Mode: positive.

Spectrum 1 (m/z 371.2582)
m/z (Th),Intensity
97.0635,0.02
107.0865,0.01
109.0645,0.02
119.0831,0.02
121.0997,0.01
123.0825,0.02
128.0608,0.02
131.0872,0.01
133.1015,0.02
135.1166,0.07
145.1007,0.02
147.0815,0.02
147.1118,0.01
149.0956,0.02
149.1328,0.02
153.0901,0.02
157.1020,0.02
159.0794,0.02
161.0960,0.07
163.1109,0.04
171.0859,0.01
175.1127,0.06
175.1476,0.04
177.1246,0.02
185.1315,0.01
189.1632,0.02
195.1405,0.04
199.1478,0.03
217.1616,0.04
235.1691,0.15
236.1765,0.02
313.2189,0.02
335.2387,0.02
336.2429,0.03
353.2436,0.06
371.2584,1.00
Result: Composition C24H35O3+; not identified further. This scan alone may not settle the call. Estimated probability 0.98. RT = 348 s

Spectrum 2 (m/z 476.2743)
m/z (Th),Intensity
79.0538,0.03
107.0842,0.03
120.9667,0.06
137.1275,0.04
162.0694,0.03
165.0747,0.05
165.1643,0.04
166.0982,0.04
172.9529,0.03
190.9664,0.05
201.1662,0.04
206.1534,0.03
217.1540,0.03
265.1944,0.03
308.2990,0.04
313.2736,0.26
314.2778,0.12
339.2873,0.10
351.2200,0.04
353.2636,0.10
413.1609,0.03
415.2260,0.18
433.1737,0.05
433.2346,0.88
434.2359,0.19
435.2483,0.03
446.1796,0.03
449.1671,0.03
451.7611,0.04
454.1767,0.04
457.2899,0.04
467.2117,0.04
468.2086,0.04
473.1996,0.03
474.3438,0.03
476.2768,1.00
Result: Composition C21H44NNaO7P+; not identified further. RT = 348 s

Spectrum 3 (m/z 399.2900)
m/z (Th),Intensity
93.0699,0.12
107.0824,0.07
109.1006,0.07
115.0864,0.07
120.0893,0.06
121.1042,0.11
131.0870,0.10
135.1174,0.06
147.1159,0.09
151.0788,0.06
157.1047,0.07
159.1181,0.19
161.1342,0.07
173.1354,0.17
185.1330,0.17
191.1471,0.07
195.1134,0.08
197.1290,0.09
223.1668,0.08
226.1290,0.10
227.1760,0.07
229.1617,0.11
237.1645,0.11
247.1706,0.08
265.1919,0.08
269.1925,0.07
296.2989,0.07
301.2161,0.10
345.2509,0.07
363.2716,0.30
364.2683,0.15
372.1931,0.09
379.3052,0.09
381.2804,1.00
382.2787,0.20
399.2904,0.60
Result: Fragment formulas: 301.2161 C20H29O2+, 237.1645 C18H21+, 185.1330 C14H17+, 147.1159 C11H15+, 109.1006 C8H13+, 93.0699 C7H9+. Composition C26H39O3+; not identified further. RT = 349 s

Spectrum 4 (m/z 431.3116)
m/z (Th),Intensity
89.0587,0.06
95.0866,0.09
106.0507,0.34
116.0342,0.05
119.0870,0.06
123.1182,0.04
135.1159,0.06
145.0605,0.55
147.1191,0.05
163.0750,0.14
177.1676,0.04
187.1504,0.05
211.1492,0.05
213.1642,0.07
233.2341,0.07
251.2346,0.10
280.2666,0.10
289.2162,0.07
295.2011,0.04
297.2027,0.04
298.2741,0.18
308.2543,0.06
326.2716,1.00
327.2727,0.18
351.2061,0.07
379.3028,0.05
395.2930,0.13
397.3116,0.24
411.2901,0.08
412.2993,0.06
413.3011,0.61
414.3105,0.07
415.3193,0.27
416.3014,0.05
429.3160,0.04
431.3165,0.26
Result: Neutral losses: H2O to 413.3011. Best ion formula, uncertain: C22H43N2O6+. This scan alone may not settle the call. RT = 350 s

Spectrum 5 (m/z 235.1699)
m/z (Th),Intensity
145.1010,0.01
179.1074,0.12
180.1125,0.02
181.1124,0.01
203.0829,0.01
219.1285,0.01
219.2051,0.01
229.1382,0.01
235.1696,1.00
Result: Neutral losses: C4H8 to 179.1074. Likely formula C15H22O2 ([M+H]+, ion C15H23O2+). This scan alone may not settle the call. Estimated probability 0.83. RT = 352 s

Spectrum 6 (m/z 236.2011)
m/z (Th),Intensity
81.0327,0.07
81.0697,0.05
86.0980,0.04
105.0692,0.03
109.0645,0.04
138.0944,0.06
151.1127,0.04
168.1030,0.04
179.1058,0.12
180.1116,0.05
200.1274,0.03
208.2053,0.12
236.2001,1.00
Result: Neutral losses: CO to 208.2053. Likely formula C15H25NO ([M+H]+, ion C15H26NO+). Estimated probability 0.85. RT = 354 s

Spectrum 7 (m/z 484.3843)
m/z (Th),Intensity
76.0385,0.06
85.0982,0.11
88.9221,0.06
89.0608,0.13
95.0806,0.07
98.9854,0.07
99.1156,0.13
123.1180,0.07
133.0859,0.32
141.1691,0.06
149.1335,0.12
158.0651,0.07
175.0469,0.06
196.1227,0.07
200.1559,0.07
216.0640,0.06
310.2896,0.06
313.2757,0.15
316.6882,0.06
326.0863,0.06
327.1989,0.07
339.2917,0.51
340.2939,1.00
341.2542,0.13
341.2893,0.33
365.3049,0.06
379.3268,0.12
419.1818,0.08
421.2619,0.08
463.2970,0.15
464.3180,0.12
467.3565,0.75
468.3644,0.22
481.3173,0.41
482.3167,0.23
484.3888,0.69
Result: Neutral losses: NH3 to 467.3565. Small ions: 133.0859 C6H13O3+. Often a marker: 133.0859 (polyethylene glycol unit); isomers are possible. RT = 354 s

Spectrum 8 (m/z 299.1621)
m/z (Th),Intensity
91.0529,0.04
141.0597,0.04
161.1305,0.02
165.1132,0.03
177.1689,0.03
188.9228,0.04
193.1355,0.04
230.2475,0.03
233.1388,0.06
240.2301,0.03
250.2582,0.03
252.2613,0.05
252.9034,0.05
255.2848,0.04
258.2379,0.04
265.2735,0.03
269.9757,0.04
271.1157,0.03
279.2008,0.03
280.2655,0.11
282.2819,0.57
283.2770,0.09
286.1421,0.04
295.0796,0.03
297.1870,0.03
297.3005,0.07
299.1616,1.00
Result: Best ion formula, uncertain: C12H28O6P+. May be an in-source fragment. RT = 355 s

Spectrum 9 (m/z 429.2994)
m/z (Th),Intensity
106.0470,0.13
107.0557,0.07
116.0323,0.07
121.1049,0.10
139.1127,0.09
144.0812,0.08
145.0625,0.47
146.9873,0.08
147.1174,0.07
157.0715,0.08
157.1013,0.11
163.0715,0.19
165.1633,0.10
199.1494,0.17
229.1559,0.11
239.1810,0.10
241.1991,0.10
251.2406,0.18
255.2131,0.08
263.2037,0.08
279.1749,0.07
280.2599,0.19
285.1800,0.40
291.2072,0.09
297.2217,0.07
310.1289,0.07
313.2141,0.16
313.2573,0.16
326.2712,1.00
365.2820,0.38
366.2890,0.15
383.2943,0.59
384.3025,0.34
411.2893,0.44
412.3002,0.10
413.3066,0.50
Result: Neutral losses: H2O to 411.2893, CH2O2 to 383.2943, CH2O2 + H2O to 365.2820. Composition C27H41O4+; not identified further. This scan alone may not settle the call. RT = 357 s

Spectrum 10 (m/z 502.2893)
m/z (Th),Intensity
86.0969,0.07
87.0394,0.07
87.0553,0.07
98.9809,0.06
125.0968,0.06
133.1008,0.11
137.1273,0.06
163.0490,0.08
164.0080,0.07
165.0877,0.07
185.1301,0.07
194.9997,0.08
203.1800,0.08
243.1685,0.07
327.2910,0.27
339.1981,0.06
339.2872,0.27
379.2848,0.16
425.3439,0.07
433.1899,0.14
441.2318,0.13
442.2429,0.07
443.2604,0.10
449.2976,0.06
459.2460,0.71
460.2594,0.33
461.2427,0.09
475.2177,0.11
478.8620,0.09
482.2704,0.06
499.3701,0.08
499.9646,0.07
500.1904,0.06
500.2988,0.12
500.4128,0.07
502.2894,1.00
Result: Best ion formula, uncertain: C23H46NNaO7P+. RT = 357 s

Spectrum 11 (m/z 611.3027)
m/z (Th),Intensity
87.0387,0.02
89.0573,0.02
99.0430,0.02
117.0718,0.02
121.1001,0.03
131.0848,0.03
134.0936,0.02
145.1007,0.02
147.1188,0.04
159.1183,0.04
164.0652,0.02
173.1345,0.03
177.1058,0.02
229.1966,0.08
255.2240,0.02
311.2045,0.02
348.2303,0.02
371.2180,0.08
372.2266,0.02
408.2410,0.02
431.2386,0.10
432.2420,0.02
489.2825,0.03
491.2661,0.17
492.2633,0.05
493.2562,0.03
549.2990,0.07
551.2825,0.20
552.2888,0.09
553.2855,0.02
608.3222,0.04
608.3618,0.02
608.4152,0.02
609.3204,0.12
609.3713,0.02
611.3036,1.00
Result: Neutral losses: C2H4O2 to 551.2825, C6H12O6 to 431.2386. Best ion formula, uncertain: C29H48NaO12+. This scan alone may not settle the call. RT = 357 s

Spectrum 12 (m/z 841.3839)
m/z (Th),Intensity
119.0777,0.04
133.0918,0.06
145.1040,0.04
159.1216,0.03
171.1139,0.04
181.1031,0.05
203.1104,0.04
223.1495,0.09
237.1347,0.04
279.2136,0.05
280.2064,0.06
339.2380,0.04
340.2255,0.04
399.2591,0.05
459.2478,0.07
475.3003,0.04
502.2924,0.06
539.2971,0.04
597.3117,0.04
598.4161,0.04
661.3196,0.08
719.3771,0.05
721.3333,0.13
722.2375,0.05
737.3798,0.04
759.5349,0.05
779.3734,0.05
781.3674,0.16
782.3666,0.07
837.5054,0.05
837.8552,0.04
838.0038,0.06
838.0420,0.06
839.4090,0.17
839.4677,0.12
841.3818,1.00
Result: Neutral losses: C6H12O6 to 661.3196. Best ion formula, uncertain: C41H54N8NaO10+. This scan alone may not settle the call. Estimated probability 0.79. RT = 358 s

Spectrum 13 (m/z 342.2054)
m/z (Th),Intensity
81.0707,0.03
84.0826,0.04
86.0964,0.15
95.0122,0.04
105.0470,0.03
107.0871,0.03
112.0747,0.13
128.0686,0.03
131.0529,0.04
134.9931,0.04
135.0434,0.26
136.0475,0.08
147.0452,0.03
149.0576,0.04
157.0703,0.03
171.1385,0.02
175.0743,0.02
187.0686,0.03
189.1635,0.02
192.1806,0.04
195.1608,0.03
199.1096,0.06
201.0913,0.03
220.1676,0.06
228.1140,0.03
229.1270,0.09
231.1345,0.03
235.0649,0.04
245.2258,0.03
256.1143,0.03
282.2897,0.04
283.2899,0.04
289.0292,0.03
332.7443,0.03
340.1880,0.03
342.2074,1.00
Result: Composition C21H28NO3+; not identified further. This scan alone may not settle the call. RT = 359 s

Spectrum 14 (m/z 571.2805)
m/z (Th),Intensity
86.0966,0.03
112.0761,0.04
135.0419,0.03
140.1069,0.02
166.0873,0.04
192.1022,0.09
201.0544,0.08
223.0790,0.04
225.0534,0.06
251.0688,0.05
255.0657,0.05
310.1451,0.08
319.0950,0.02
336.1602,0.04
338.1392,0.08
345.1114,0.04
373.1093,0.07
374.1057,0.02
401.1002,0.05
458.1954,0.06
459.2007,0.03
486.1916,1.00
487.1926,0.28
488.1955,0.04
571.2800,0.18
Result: Tentatively O=C(C1C=CC(c2ccc3c(c2)OCO3)C(C=Cc2ccc3c(c2)OCO3)C1C(=O)N1CCCCC1)N1CCCCC1 or a related isomer (C34H38N2O6, [M+H]+). Class: Benzodioxoles. Estimated probability 0.51. RT = 360 s.
Chance of each structure for C34H38N2O6 [M+H]+: O=C(C1C=CC(c2ccc3c(c2)OCO3)C(C=Cc2ccc3c(c2)OCO3)C1C(=O)N1CCCCC1)N1CCCCC1: 0.29; O=C(C1C=CC(c2ccc3c(c2)OCO3)C(C(=O)N2CCCCC2)C1C=Cc1ccc2c(c1)OCO2)N1CCCCC1: 0.13; Pipercyclobutanamide A(rel), O=C(C=CC1C(C=Cc2ccc3c(c2)OCO3)C(C(=O)N2CCCCC2)C1c1ccc2c(c1)OCO2)N1CCCCC1: 0.05; O=C(C=CC1C(c2ccc3c(c2)OCO3)C=CC(C(=O)N2CCCCC2)C1c1ccc2c(c1)OCO2)N1CCCCC1: 0.05; O=C(C1C(C=Cc2ccc3c(c2)OCO3)C(C=Cc2ccc3c(c2)OCO3)C1C(=O)N1CCCCC1)N1CCCCC1: 0.03; something else: 0.45

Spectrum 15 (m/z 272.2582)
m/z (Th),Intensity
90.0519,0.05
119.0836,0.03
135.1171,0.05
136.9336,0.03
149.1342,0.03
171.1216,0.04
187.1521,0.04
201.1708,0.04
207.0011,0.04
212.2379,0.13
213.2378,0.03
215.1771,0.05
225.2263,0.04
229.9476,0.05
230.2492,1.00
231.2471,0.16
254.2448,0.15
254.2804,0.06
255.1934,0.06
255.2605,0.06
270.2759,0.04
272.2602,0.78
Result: Neutral losses: C2H4O2 to 212.2379. RT = 360 s

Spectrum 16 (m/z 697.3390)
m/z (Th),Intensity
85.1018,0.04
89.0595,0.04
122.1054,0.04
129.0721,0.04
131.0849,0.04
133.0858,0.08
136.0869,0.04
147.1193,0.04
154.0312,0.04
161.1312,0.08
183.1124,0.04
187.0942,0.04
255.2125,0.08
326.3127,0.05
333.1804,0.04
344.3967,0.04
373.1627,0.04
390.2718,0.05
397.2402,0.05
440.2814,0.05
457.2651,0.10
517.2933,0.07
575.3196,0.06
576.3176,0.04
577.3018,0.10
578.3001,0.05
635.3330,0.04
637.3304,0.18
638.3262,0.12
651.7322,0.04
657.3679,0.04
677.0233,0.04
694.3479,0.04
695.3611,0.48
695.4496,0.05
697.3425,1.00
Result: Best ion formula, uncertain: C33H54NaO14+. This scan alone may not settle the call. RT = 361 s

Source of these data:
Source: Homo sapiens
Instrument: maXis
Study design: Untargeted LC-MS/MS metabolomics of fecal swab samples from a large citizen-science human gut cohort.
Material: feces
Clinical group: unhealthy (not otherwise specified)
Extract: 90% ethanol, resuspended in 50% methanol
Dataset: AmericanGut3K dataset
MassIVE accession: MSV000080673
